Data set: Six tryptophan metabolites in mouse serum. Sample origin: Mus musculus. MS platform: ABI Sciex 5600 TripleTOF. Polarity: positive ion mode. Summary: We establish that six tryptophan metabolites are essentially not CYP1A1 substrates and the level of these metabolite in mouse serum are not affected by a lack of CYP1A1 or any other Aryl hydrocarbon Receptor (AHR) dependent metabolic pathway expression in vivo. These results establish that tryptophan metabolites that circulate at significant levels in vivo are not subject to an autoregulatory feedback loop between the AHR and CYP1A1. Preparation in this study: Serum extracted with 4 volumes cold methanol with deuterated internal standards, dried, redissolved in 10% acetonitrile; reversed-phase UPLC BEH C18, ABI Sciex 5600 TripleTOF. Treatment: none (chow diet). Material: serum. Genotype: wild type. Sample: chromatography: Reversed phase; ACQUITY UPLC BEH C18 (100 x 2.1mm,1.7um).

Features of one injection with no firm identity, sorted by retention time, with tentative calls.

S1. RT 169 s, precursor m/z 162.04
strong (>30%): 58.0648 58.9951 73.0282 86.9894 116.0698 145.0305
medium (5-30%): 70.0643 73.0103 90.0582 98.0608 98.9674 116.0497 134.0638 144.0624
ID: Small ions: 73.0282 C3H5O2+, 58.0648 C3H8N+. Formula: undetermined. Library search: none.

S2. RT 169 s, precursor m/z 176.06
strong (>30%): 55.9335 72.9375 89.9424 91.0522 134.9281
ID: Reads as inorganic or metal-containing ion. This scan alone may not settle the call.

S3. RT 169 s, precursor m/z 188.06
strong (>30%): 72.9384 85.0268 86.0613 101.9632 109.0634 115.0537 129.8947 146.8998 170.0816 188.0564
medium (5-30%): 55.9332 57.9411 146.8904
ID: Reads as inorganic or metal-containing ion. This scan alone may not settle the call.
